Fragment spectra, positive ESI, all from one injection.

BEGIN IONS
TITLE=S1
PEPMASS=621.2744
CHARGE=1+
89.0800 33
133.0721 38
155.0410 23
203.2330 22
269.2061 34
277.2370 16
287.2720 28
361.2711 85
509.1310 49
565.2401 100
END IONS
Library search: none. No formula scored well. Observed at 14.5 min.

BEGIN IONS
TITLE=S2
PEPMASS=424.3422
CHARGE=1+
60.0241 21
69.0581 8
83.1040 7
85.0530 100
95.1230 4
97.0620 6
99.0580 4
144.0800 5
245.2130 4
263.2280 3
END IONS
Ion formula C25H46NO4+; adduct and structure open. A better scan would help confirm this. Observed at 14.5 min.

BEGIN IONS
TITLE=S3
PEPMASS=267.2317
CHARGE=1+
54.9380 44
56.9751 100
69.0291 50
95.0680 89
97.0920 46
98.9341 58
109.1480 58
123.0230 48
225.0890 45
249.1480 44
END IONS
Best ion formula, uncertain: C17H31O2+. Some main peaks are unassigned, so the spectrum may be mixed. Observed at 14.5 min.

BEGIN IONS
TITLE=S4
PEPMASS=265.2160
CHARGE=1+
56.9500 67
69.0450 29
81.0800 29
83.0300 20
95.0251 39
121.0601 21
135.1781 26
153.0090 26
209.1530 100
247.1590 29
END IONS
Best ion formula, uncertain: C17H29O2+. Some main peaks are unassigned, so the spectrum may be mixed. Observed at 14.5 min.

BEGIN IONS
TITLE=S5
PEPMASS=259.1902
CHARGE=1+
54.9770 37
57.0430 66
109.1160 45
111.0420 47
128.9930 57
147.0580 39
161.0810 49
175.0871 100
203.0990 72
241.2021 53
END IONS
Best ion formula, uncertain: C14H27O4+. Observed at 14.5 min.

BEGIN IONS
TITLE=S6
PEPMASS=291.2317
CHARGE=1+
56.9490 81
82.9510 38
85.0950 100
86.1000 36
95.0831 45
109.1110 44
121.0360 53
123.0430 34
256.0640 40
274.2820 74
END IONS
Best ion formula, uncertain: C19H31O2+. Some main peaks are unassigned, so the spectrum may be mixed. Observed at 14.5 min.

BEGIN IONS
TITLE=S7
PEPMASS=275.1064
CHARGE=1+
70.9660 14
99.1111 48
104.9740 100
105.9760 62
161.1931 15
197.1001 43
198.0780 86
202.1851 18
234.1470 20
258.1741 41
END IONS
Ion formula C19H15O2+; adduct and structure open. A better scan would help confirm this. Some main peaks are unassigned, so the spectrum may be mixed. Observed at 14.5 min.

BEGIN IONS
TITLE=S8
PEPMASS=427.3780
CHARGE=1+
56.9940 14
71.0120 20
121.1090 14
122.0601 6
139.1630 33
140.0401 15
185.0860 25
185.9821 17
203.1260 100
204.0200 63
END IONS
Best ion formula, uncertain: C26H51O4+. Observed at 14.5 min.

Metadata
Sample origin: Homo sapiens
Acquired on: Orbitrap Eclipse
Study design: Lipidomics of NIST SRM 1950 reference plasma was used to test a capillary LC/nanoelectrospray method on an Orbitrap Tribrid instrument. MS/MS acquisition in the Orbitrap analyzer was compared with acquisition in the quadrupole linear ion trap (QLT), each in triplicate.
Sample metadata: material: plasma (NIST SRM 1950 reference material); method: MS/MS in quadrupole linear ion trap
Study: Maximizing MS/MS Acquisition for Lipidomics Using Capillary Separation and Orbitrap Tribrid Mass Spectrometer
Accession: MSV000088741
